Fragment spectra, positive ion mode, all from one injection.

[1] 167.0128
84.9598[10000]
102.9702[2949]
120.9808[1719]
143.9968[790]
Likely inorganic or metal-containing ion. Retention time: 252 s.

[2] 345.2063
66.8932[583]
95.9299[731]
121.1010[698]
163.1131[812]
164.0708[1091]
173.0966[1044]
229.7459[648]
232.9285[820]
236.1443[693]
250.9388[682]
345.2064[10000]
Ion formula C21H29O4+; adduct and structure open. A better scan would help confirm this. Retention time: 253 s.

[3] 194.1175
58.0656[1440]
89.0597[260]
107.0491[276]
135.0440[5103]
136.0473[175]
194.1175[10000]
Tentatively (4-carboxyphenyl)methyl-trimethylazanium, C[N+](C)(C)Cc1ccc(C(=O)O)cc1 (C11H16NO2, [M]+). Retention time: 253 s.
Structure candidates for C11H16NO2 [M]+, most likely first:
(4-carboxyphenyl)methyl-trimethylazanium, C[N+](C)(C)Cc1ccc(C(=O)O)cc1, p=58%
(3-carboxyphenyl)methyl-trimethylazanium, C[N+](C)(C)Cc1cccc(C(=O)O)c1, p=6%
none of these, p=36%
Assigned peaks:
194.1175 = C11H16NO2+ (precursor)
135.0440 = C8H7O2+
107.0491 = C7H7O+
58.0656 = C3H8N+

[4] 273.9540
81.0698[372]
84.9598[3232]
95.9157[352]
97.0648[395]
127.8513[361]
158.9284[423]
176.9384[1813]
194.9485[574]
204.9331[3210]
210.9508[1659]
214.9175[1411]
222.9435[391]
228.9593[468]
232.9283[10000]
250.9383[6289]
Likely inorganic or metal-containing ion. Retention time: 254 s.

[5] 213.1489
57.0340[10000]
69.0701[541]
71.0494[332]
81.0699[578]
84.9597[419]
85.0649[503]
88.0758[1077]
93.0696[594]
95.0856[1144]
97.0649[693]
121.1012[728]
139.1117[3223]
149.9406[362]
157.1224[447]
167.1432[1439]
C12H21O3+; most likely C12H20O3 as [M+H]+. No structure assigned. Retention time: 254 s.
Assigned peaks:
167.1432 = C11H19O+
157.1224 = C9H17O2+
139.1117 = C9H15O+
121.1012 = C9H13+
97.0649 = C6H9O+
95.0856 = C7H11+
93.0696 = C7H9+
85.0649 = C5H9O+
81.0699 = C6H9+
69.0701 = C5H9+
57.0340 = C3H5O+

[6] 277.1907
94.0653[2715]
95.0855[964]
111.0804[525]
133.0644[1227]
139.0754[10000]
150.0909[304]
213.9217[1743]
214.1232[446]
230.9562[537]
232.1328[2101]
Neutral losses: C2H7N to 232.1328. Tentative formulas, best first: C16H25N2O2+ 0.86. Top candidate: [M+H]+ of C16H24N2O2. If C16H25N2O2+: main product ions: 232.1328 C14H18NO2+, 214.1232 C14H16NO+, 139.0754 C8H11O2+, 133.0644 C9H9O+, 111.0804 C7H11O+, 95.0855 C7H11+, 94.0653 C6H8N+. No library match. Retention time: 254 s.

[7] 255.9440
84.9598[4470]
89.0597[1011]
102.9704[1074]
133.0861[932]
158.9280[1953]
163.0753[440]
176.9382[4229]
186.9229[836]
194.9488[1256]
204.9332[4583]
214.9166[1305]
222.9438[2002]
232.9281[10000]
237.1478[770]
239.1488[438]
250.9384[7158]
Likely inorganic or metal-containing ion. Retention time: 255 s.

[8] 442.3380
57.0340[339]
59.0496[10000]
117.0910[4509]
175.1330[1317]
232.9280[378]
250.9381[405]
Likely PPG (7), CC(O)COC(C)COC(C)COC(C)COC(C)COC(C)COC(C)CO (C21H44O8, [M+NH4]+). Class: Organooxygen compounds. Retention time: 255 s.
Structure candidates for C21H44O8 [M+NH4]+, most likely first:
PPG (7), CC(O)COC(C)COC(C)COC(C)COC(C)COC(C)COC(C)CO, p=86%
CC(O)COCC(C)OCC(C)OCC(C)OCC(C)OCC(C)OCC(C)O, p=3%
none of these, p=11%
Assigned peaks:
175.1330 = C9H19O3+
117.0910 = C6H13O2+
59.0496 = C3H7O+

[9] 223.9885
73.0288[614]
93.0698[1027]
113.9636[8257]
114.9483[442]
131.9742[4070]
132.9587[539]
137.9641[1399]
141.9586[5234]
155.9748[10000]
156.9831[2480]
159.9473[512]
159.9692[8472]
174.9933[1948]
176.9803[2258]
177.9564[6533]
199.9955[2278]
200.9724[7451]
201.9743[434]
Likely inorganic or metal-containing ion. Retention time: 256 s.

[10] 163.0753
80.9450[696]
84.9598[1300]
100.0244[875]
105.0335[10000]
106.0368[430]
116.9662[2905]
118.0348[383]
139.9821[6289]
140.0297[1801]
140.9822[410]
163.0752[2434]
Ion formula C10H11O2+; adduct and structure open. Retention time: 256 s.

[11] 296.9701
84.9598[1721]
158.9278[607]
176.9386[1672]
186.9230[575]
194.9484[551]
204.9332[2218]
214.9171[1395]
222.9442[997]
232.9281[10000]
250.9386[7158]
Likely inorganic or metal-containing ion. Retention time: 257 s.

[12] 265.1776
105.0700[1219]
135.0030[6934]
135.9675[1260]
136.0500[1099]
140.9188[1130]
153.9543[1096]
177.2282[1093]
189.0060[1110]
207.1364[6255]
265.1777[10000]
Tentative composition C19H22N+. The selected precursor is its M+1 isotope peak. Retention time: 258 s.

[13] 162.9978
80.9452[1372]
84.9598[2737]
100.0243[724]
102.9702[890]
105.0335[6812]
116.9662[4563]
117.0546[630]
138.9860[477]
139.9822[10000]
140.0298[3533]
Likely inorganic or metal-containing ion. A better scan would help confirm this. Retention time: 258 s.

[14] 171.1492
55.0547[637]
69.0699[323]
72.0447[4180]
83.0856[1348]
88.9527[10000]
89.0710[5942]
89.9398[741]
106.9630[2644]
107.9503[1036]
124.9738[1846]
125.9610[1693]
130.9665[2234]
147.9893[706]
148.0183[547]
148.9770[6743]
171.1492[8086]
C9H19N2O+; most likely C9H18N2O as [M+H]+. No structure assigned. Much of the strong signal is not assigned to this ion. Retention time: 261 s.

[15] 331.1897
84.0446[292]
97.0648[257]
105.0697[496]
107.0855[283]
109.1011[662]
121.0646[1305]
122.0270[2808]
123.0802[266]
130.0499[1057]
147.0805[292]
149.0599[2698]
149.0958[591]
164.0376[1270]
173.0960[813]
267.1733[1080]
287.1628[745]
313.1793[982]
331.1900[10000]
C20H27O4+; most likely C20H26O4 as [M+H]+. No structure assigned. Retention time: 264 s.
Structure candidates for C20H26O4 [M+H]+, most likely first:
CC12CCC(=O)C=C1CCC1C2C(=O)CC2(C)C(C(=O)O)CCC12 (in silico), p=17%
CC12C=CC(=O)CC1=CCC1C2CCC2(C)C1CCC2(O)C(=O)O, p=4%
none of these, p=79%
Assigned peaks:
331.1900 = C20H27O4+ (precursor)
313.1793 = C20H25O3+
173.0960 = C12H13O+
149.0958 = C10H13O+
149.0599 = C9H9O2+
147.0805 = C10H11O+
123.0802 = C8H11O+
121.0646 = C8H9O+
109.1011 = C8H13+
107.0855 = C8H11+
105.0697 = C8H9+
97.0648 = C6H9O+

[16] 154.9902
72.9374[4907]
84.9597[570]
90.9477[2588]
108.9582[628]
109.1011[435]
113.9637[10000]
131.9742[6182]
Likely inorganic or metal-containing ion. Retention time: 264 s.

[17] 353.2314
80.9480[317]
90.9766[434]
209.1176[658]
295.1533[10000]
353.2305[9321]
Tentative composition C20H33O5+. A better scan would help confirm this. Retention time: 265 s.
Structure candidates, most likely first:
6-keto-PGF1a, CCCCCC(O)C=CC1C(O)CC(O)C1CC(=O)CCCCC(=O)O as [M+H-H2O]+, p=30%
PGI2, CCCCCC(O)C=CC1C(O)CC2OC(=CCCCC(=O)O)CC21 as [M+H]+, p=15%
none of these, p=55%
Assigned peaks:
353.2305 = C20H33O5+ (precursor)
295.1533 = C16H23O5+
209.1176 = C12H17O3+

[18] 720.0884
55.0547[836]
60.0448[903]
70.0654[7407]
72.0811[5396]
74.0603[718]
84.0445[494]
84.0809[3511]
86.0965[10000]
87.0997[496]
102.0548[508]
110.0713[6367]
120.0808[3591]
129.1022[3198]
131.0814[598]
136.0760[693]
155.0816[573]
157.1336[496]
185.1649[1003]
Low-mass fragments fit 155.0816 C7H11N2O2+, 136.0760 C8H10NO+, 131.0814 C5H11N2O2+, 129.1022 C6H13N2O+, 120.0808 C8H10N+, 110.0713 C5H8N3+, 102.0548 C4H8NO2+, 86.0965 C5H12N+, 84.0809 C5H10N+, 74.0603 C3H8NO+, 72.0811 C4H10N+, 70.0654 C4H8N+, 60.0448 C2H6NO+, 55.0547 C4H7+. Often a marker: 120.0808 (phenylalanine immonium), 110.0713 (histidine immonium), 86.0965 (leucine or isoleucine immonium); isomers are possible. No confident formula. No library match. Retention time: 265 s.

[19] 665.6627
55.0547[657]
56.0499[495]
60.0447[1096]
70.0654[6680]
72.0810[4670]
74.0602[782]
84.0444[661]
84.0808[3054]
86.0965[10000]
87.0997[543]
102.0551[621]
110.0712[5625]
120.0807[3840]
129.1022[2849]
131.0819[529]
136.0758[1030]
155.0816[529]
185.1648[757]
Low-mass fragments fit 155.0816 C7H11N2O2+, 136.0758 C8H10NO+, 131.0819 C5H11N2O2+, 129.1022 C6H13N2O+, 120.0807 C8H10N+, 110.0712 C5H8N3+, 102.0551 C4H8NO2+, 86.0965 C5H12N+, 84.0808 C5H10N+, 84.0444 C4H6NO+, 74.0602 C3H8NO+, 72.0810 C4H10N+, 70.0654 C4H8N+, 60.0447 C2H6NO+, 55.0547 C4H7+. Often a marker: 120.0807 (phenylalanine immonium), 110.0712 (histidine immonium), 86.0965 (leucine or isoleucine immonium); isomers are possible. No confident formula. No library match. Retention time: 266 s.

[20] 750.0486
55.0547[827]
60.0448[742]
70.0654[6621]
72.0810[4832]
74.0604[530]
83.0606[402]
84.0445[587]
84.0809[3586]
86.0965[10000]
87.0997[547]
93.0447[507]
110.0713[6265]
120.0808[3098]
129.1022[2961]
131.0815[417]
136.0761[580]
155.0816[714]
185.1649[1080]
Low-mass fragments fit 155.0816 C7H11N2O2+, 136.0761 C8H10NO+, 129.1022 C6H13N2O+, 120.0808 C8H10N+, 110.0713 C5H8N3+, 93.0447 C5H5N2+, 86.0965 C5H12N+, 84.0809 C5H10N+, 84.0445 C4H6NO+, 74.0604 C3H8NO+, 72.0810 C4H10N+, 70.0654 C4H8N+, 60.0448 C2H6NO+, 55.0547 C4H7+. Often a marker: 120.0808 (phenylalanine immonium), 110.0713 (histidine immonium), 86.0965 (leucine or isoleucine immonium); isomers are possible. No confident formula. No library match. Retention time: 267 s.

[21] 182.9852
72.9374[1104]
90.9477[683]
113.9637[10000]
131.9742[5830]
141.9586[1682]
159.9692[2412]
Likely inorganic or metal-containing ion. Retention time: 267 s.

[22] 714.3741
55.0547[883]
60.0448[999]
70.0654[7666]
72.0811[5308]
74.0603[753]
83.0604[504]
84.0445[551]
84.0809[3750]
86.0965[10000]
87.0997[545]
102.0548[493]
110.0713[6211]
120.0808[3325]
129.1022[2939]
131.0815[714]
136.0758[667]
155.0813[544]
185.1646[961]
Low-mass fragments fit 155.0813 C7H11N2O2+, 136.0758 C8H10NO+, 131.0815 C5H11N2O2+, 129.1022 C6H13N2O+, 120.0808 C8H10N+, 110.0713 C5H8N3+, 86.0965 C5H12N+, 84.0809 C5H10N+, 84.0445 C4H6NO+, 83.0604 C4H7N2+, 74.0603 C3H8NO+, 72.0811 C4H10N+, 70.0654 C4H8N+, 60.0448 C2H6NO+, 55.0547 C4H7+. Often a marker: 120.0808 (phenylalanine immonium), 110.0713 (histidine immonium), 86.0965 (leucine or isoleucine immonium); isomers are possible. Tentative formulas, best first: C41H52N3O8+ 0.10. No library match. Retention time: 268 s.

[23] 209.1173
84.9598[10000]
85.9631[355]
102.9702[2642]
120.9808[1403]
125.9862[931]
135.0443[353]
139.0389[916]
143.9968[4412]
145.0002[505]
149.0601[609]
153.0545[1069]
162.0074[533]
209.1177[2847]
Tentative composition C12H17O3+. This ion alone may not settle the call. Much of the strong signal is not assigned to this ion. Retention time: 270 s.

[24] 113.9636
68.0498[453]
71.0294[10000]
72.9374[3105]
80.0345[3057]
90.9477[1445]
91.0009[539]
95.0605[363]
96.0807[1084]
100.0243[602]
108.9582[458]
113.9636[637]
Likely iron adduct ion: FeC2H4NO+. A better scan would help confirm this. Retention time: 270 s.

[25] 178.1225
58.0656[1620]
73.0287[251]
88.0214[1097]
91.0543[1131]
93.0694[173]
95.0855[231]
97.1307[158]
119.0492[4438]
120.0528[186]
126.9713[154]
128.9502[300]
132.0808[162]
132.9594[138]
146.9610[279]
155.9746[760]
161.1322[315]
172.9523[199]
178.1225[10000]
C11H16NO+; most likely C11H16NO as [M]+. No structure assigned. A better scan would help confirm this. Retention time: 272 s.
Structure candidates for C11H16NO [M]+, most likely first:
(2-formylphenyl)methyl-trimethylazanium, C[N+](C)(C)Cc1ccccc1C=O, p=31%
trimethyl(phenacyl)azanium, C[N+](C)(C)CC(=O)c1ccccc1, p=12%
(3-formylphenyl)methyl-trimethylazanium, C[N+](C)(C)Cc1cccc(C=O)c1, p=11%
(4-formylphenyl)methyl-trimethylazanium, C[N+](C)(C)Cc1ccc(C=O)cc1, p=9%
none of these, p=37%
Assigned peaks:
178.1225 = C11H16NO+ (precursor)
119.0492 = C8H7O+
95.0855 = C7H11+
91.0543 = C7H7+
58.0656 = C3H8N+
